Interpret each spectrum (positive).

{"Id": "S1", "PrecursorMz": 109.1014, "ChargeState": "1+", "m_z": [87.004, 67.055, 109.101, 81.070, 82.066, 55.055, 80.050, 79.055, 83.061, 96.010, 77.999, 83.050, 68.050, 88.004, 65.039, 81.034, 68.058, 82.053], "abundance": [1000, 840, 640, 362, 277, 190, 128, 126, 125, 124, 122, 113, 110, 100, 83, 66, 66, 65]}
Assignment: The ion is C8H13+. tR 156 s.

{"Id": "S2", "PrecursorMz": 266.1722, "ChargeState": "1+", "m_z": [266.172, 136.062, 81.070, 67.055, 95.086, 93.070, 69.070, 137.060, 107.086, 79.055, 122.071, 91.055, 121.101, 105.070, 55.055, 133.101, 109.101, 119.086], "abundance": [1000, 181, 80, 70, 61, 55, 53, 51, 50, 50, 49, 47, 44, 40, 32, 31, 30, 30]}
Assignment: The ion is C13H25NNaO3+. Another ion of the same compound would help confirm this. tR 157 s.
Assigned peaks: 266.172 = C13H25NNaO3+ precursor | 137.060 = C8H9O2+ | 133.101 = C10H13+ | 121.101 = C9H13+ | 119.086 = C9H11+ | 109.101 = C8H13+ | 107.086 = C8H11+ | 105.070 = C8H9+ | 95.086 = C7H11+ | 93.070 = C7H9+ | 91.055 = C7H7+ | 81.070 = C6H9+ | 79.055 = C6H7+ | 69.070 = C5H9+ | 67.055 = C5H7+ | 55.055 = C4H7+

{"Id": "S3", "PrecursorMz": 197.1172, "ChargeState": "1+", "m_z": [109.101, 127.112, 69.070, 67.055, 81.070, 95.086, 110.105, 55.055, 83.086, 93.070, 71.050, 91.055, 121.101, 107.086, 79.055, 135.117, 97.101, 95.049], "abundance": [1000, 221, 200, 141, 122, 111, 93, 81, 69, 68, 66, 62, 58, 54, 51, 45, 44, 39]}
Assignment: The ion is C11H17O3+. This scan alone may not settle the call. tR 157 s.
Assigned peaks: 135.117 = C10H15+ (CH2O3 lost) | 127.112 = C8H15O+ (C3H2O2 lost) | 121.101 = C9H13+ (C2H4O3 lost) | 109.101 = C8H13+ (C3H4O3 lost) | 107.086 = C8H11+ (C3H6O3 lost) | 97.101 = C7H13+ | 95.086 = C7H11+ | 93.070 = C7H9+ | 91.055 = C7H7+ | 83.086 = C6H11+ | 81.070 = C6H9+ | 79.055 = C6H7+ | 71.050 = C4H7O+ | 69.070 = C5H9+ | 67.055 = C5H7+ | 55.055 = C4H7+

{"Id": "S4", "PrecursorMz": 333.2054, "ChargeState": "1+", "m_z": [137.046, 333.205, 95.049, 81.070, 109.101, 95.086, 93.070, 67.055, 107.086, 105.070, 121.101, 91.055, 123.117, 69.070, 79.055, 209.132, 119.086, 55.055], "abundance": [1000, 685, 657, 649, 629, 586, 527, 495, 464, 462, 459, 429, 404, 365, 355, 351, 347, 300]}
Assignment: Ion C20H29O4+, likely [M+H]+ of C20H28O4; structure open. tR 158 s.
Assigned peaks: 333.205 = C20H29O4+ precursor | 123.117 = C9H15+ | 121.101 = C9H13+ | 119.086 = C9H11+ | 109.101 = C8H13+ | 107.086 = C8H11+ | 105.070 = C8H9+ | 95.086 = C7H11+ | 95.049 = C6H7O+ | 93.070 = C7H9+ | 91.055 = C7H7+ | 81.070 = C6H9+ | 79.055 = C6H7+ | 69.070 = C5H9+ | 67.055 = C5H7+ | 55.055 = C4H7+

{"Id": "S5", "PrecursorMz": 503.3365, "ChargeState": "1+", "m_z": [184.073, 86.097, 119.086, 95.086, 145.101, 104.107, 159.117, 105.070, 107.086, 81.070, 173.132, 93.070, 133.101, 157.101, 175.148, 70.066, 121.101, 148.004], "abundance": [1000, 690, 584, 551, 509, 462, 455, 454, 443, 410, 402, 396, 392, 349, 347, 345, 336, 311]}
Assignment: By mass alone: 173.132 C13H17+, 159.117 C12H15+, 157.101 C12H13+, 145.101 C11H13+, 133.101 C10H13+, 121.101 C9H13+, 119.086 C9H11+, 107.086 C8H11+, 105.070 C8H9+, 104.107 C5H14NO+, 95.086 C7H11+, 93.070 C7H9+, 86.097 C5H12N+, 81.070 C6H9+, 70.066 C4H8N+. Possible markers: 104.107 (choline), 70.066 (proline immonium). tR 158 s.

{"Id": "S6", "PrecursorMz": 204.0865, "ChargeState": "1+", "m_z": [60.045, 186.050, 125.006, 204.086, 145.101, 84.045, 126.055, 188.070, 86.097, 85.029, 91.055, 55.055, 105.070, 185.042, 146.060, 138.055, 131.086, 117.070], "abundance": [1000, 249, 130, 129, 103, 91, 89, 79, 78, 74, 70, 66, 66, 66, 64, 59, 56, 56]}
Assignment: The ion is C8H14NO5+. This scan alone may not settle the call. tR 158 s.
Assigned peaks: 204.086 = C8H14NO5+ precursor | 138.055 = C7H8NO2+ (CH6O3 lost) | 126.055 = C6H8NO2+ (C2H6O3 lost) | 91.055 = C7H7+ | 86.097 = C5H12N+ | 85.029 = C4H5O2+ | 84.045 = C4H6NO+ | 60.045 = C2H6NO+ | 55.055 = C4H7+
Structure candidates for C8H15NO6 [M+H-H2O]+, most likely first: N-Acetyl-glucopyranosylamine, CC(=O)NC1OC(CO)C(O)C(O)C1O: 0.09 | N-acetylglucosamine, CC(=O)NC1C(O)OC(CO)C(O)C1O: 0.03 | none of these: 0.88

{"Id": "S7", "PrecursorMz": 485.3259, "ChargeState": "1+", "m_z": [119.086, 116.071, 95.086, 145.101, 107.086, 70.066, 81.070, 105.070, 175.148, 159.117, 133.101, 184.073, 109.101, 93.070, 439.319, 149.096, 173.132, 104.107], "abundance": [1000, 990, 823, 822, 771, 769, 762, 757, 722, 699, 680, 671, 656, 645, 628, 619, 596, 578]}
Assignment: By mass alone: 173.132 C13H17+, 159.117 C12H15+, 145.101 C11H13+, 133.101 C10H13+, 119.086 C9H11+, 116.071 C5H10NO2+, 109.101 C8H13+, 107.086 C8H11+, 105.070 C8H9+, 104.107 C5H14NO+, 95.086 C7H11+, 93.070 C7H9+, 81.070 C6H9+, 70.066 C4H8N+. Possible markers: 104.107 (choline), 70.066 (proline immonium). tR 158 s.

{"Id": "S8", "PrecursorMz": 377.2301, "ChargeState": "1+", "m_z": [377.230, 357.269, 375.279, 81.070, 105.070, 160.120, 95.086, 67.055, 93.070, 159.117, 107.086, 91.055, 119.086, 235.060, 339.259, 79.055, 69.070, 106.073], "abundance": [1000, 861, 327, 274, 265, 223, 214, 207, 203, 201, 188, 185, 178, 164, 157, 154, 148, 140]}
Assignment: Ion C20H34NaO5+, likely [M+Na]+ of C20H34O5; structure open. tR 159 s.
Assigned peaks: 377.230 = C20H34NaO5+ precursor | 159.117 = C12H15+ | 119.086 = C9H11+ | 107.086 = C8H11+ | 105.070 = C8H9+ | 95.086 = C7H11+ | 93.070 = C7H9+ | 91.055 = C7H7+ | 81.070 = C6H9+ | 79.055 = C6H7+ | 69.070 = C5H9+ | 67.055 = C5H7+

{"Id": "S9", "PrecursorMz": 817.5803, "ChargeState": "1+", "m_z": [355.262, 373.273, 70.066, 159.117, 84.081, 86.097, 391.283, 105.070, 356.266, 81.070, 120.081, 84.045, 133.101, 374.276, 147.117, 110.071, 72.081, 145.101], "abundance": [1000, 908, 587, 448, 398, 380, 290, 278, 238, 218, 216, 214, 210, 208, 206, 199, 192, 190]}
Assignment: By mass alone: 159.117 C12H15+, 147.117 C11H15+, 145.101 C11H13+, 133.101 C10H13+, 120.081 C8H10N+, 110.071 C5H8N3+, 105.070 C8H9+, 86.097 C5H12N+, 84.081 C5H10N+, 84.045 C4H6NO+, 81.070 C6H9+, 72.081 C4H10N+, 70.066 C4H8N+. Possible markers: 120.081 (phenylalanine immonium), 110.071 (histidine immonium), 86.097 (leucine or isoleucine immonium). tR 159 s.

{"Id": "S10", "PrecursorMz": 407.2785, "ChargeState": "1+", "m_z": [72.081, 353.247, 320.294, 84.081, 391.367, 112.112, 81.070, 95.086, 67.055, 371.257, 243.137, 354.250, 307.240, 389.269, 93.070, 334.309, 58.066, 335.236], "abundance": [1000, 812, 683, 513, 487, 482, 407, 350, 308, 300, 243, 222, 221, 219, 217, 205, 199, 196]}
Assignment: Mass differences fit H2O to 389.269, 3 H2O to 353.247. By mass alone: 112.112 C7H14N+, 95.086 C7H11+, 93.070 C7H9+, 84.081 C5H10N+, 81.070 C6H9+, 72.081 C4H10N+, 67.055 C5H7+, 58.066 C3H8N+. Possible markers: 84.081 (lysine or pipecolate immonium). tR 159 s.

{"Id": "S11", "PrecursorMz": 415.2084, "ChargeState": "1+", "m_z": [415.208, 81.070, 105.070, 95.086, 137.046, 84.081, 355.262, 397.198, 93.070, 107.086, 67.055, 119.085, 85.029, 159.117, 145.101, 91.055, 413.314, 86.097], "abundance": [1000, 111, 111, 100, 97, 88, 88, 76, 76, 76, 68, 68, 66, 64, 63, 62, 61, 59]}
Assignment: Mass differences fit H2O to 397.198. By mass alone: 159.117 C12H15+, 145.101 C11H13+, 119.085 C9H11+, 107.086 C8H11+, 105.070 C8H9+, 95.086 C7H11+, 93.070 C7H9+, 91.055 C7H7+, 86.097 C5H12N+, 85.029 C4H5O2+, 84.081 C5H10N+, 81.070 C6H9+, 67.055 C5H7+. Possible markers: 91.055 (benzyl or tropylium), 84.081 (lysine or pipecolate immonium). tR 159 s.

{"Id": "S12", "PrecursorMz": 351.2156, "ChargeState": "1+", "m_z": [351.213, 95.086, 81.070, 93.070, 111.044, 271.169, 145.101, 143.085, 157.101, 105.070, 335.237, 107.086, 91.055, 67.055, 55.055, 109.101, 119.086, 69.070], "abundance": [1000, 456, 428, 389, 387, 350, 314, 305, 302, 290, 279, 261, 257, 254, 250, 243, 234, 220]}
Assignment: By mass alone: 157.101 C12H13+, 145.101 C11H13+, 143.085 C11H11+, 119.086 C9H11+, 109.101 C8H13+, 107.086 C8H11+, 105.070 C8H9+, 95.086 C7H11+, 93.070 C7H9+, 91.055 C7H7+, 81.070 C6H9+, 69.070 C5H9+, 67.055 C5H7+, 55.055 C4H7+. Possible markers: 91.055 (benzyl or tropylium). tR 159 s.

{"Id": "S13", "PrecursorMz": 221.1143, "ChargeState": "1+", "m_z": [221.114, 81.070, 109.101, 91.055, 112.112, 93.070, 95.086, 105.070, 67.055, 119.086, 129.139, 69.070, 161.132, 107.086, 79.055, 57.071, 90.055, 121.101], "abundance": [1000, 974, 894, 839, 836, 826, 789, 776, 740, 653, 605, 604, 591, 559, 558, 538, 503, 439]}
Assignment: By mass alone: 129.139 C7H17N2+, 121.101 C9H13+, 109.101 C8H13+, 107.086 C8H11+, 95.086 C7H11+, 93.070 C7H9+, 90.055 C3H8NO2+, 81.070 C6H9+, 79.055 C6H7+, 69.070 C5H9+, 67.055 C5H7+, 57.071 C4H9+. Ranked ion formulas (unconfirmed): C9H21N2S2+ (score 0.09, explains 83%). tR 160 s.

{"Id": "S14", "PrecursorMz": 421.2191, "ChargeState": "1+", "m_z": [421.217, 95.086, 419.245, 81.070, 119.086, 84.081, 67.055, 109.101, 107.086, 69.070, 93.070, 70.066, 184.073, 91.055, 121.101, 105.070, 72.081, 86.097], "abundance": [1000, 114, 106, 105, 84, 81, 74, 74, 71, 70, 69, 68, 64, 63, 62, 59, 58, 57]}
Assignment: By mass alone: 121.101 C9H13+, 119.086 C9H11+, 109.101 C8H13+, 107.086 C8H11+, 105.070 C8H9+, 95.086 C7H11+, 93.070 C7H9+, 91.055 C7H7+, 86.097 C5H12N+, 84.081 C5H10N+, 81.070 C6H9+, 72.081 C4H10N+, 70.066 C4H8N+, 69.070 C5H9+, 67.055 C5H7+. Possible markers: 91.055 (benzyl or tropylium), 84.081 (lysine or pipecolate immonium), 70.066 (proline immonium). tR 160 s.

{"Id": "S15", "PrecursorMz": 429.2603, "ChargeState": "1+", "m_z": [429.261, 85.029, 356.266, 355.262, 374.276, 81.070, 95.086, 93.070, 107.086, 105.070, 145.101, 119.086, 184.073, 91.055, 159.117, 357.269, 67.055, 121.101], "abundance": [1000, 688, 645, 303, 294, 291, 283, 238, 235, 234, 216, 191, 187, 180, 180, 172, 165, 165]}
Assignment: Mass differences fit C2H2O3 to 355.262. By mass alone: 159.117 C12H15+, 145.101 C11H13+, 121.101 C9H13+, 119.086 C9H11+, 107.086 C8H11+, 105.070 C8H9+, 95.086 C7H11+, 93.070 C7H9+, 91.055 C7H7+, 85.029 C4H5O2+, 81.070 C6H9+, 67.055 C5H7+. Possible markers: 91.055 (benzyl or tropylium). tR 161 s.

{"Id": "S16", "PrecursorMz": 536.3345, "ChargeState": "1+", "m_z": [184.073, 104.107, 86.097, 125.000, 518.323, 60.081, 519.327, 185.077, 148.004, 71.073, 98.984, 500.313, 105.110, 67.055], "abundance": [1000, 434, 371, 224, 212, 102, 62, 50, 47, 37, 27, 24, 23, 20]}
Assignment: Ion C26H51NO8P+, likely [M+H]+ of C26H50NO8P; structure open. tR 161 s.
Assigned peaks: 518.323 = C26H49NO7P+ (H2O lost) | 184.073 = C5H15NO4P+ | 125.000 = C2H6O4P+ | 104.107 = C5H14NO+ | 86.097 = C5H12N+ | 60.081 = C3H10N+

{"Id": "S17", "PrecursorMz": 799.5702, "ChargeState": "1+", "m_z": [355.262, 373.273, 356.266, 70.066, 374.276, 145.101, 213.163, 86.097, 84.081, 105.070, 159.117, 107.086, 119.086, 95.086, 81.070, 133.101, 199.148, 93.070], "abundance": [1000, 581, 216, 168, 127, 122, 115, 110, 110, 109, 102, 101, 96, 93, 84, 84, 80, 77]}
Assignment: By mass alone: 159.117 C12H15+, 145.101 C11H13+, 133.101 C10H13+, 119.086 C9H11+, 107.086 C8H11+, 105.070 C8H9+, 95.086 C7H11+, 93.070 C7H9+, 86.097 C5H12N+, 84.081 C5H10N+, 81.070 C6H9+, 70.066 C4H8N+. Possible markers: 70.066 (proline immonium). tR 162 s.

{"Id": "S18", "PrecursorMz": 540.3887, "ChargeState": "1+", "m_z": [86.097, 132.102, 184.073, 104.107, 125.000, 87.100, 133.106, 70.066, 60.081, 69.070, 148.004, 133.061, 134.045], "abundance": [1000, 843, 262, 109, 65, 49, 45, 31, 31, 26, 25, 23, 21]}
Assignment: By mass alone: 104.107 C5H14NO+, 86.097 C5H12N+. tR 163 s.

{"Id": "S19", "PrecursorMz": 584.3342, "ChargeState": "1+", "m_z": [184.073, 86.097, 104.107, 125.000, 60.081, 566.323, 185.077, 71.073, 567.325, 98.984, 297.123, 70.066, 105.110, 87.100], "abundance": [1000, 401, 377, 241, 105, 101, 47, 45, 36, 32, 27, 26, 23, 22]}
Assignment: Tentatively the lipid LPC 22:6;O (C30H50NO8P, [M+H]+). tR 163 s.
Assigned peaks: 566.323 = C30H49NO7P+ (H2O lost) | 184.073 = C5H15NO4P+ | 125.000 = C2H6O4P+ | 104.107 = C5H14NO+ | 86.097 = C5H12N+ | 60.081 = C3H10N+

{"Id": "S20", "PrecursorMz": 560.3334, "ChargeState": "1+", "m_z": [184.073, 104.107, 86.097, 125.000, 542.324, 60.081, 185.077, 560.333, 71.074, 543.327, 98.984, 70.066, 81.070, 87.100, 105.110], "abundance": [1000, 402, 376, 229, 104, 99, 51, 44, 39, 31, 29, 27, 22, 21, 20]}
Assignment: Ion C28H51NO8P+, likely [M+H]+ of C28H50NO8P; structure open. tR 163 s.
Assigned peaks: 560.333 = C28H51NO8P+ precursor | 542.324 = C28H49NO7P+ (H2O lost) | 184.073 = C5H15NO4P+ | 125.000 = C2H6O4P+ | 104.107 = C5H14NO+ | 86.097 = C5H12N+ | 60.081 = C3H10N+

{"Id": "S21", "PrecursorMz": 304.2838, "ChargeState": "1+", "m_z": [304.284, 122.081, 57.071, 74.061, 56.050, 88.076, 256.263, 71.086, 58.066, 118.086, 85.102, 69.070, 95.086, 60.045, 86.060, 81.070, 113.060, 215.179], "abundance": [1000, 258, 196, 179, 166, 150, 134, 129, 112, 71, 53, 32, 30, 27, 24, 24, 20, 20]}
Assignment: Ion C17H38NO3+, likely [M+H]+ of C17H37NO3; structure open. Likely class: Organonitrogen compounds. tR 163 s.
Assigned peaks: 304.284 = C17H38NO3+ precursor | 256.263 = C16H34NO+ (CH4O2 lost) | 122.081 = C4H12NO3+ | 118.086 = C5H12NO2+ | 113.060 = C6H9O2+ | 95.086 = C7H11+ | 88.076 = C4H10NO+ | 86.060 = C4H8NO+ | 85.102 = C6H13+ | 81.070 = C6H9+ | 74.061 = C3H8NO+ | 71.086 = C5H11+ | 69.070 = C5H9+ | 60.045 = C2H6NO+ | 58.066 = C3H8N+ | 57.071 = C4H9+ | 56.050 = C3H6N+
Structure candidates for C17H37NO3 [M+H]+, most likely first: N,N-bis(2-hydroxyethyl)tridecan-1-amine oxide, CCCCCCCCCCCCC[N+]([O-])(CCO)CCO: 0.49 | none of these: 0.51

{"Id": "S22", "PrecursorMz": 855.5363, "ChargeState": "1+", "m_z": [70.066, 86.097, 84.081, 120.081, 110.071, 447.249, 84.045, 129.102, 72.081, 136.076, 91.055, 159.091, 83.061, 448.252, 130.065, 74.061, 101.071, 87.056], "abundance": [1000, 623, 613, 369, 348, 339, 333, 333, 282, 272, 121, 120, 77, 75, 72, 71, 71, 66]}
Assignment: By mass alone: 159.091 C10H11N2+, 130.065 C9H8N+, 120.081 C8H10N+, 110.071 C5H8N3+, 101.071 C4H9N2O+, 91.055 C7H7+, 87.056 C3H7N2O+, 86.097 C5H12N+, 84.081 C5H10N+, 84.045 C4H6NO+, 83.061 C4H7N2+, 74.061 C3H8NO+, 72.081 C4H10N+, 70.066 C4H8N+. Possible markers: 120.081 (phenylalanine immonium), 110.071 (histidine immonium), 84.081 (lysine or pipecolate immonium). tR 163 s.

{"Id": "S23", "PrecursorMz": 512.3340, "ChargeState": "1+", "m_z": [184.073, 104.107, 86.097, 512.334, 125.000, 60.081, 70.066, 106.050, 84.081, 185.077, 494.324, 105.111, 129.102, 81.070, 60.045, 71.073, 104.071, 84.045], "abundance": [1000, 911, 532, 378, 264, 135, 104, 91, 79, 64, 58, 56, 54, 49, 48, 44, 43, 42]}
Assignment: Tentatively the lipid LPC 16:0;O (C24H50NO8P, [M+H]+). tR 163 s.
Assigned peaks: 512.334 = C24H51NO8P+ precursor | 494.324 = C24H49NO7P+ (H2O lost) | 184.073 = C5H15NO4P+ | 125.000 = C2H6O4P+ | 106.050 = C3H8NO3+ | 104.107 = C5H14NO+ | 104.071 = C4H10NO2+ | 86.097 = C5H12N+ | 84.081 = C5H10N+ | 84.045 = C4H6NO+ | 81.070 = C6H9+ | 70.066 = C4H8N+ | 60.081 = C3H10N+ | 60.045 = C2H6NO+

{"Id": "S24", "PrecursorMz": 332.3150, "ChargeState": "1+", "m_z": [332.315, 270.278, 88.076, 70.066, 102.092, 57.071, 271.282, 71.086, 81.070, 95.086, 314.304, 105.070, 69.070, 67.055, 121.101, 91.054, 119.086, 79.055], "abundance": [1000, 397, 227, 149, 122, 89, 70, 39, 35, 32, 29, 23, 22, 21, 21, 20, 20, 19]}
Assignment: Best ion formula, uncertain: C19H42NO3+. tR 164 s.
Assigned peaks: 332.315 = C19H42NO3+ precursor | 270.278 = C17H36NO+ (C2H6O2 lost) | 121.101 = C9H13+ | 119.086 = C9H11+ | 105.070 = C8H9+ | 95.086 = C7H11+ | 91.054 = C7H7+ | 81.070 = C6H9+ | 79.055 = C6H7+ | 71.086 = C5H11+ | 69.070 = C5H9+ | 67.055 = C5H7+ | 57.071 = C4H9+

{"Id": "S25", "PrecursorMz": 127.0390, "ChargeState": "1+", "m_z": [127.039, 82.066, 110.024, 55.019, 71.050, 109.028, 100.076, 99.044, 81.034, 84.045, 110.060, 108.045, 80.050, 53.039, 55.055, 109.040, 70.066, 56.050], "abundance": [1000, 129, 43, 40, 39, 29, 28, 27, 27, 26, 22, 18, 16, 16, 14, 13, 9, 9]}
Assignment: Best ion formula, uncertain: C6H7O3+. tR 165 s.

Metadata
Species: Mus musculus
Acquired on: Q Exactive Plus
Preparation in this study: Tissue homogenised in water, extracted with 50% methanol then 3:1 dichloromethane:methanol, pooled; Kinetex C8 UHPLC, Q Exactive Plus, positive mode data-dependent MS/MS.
Material: liver
Health: acute Chagas disease
Strain: C3H/HeJ
Time: 17 days after infection
Treatment: infected, benznidazole
Method: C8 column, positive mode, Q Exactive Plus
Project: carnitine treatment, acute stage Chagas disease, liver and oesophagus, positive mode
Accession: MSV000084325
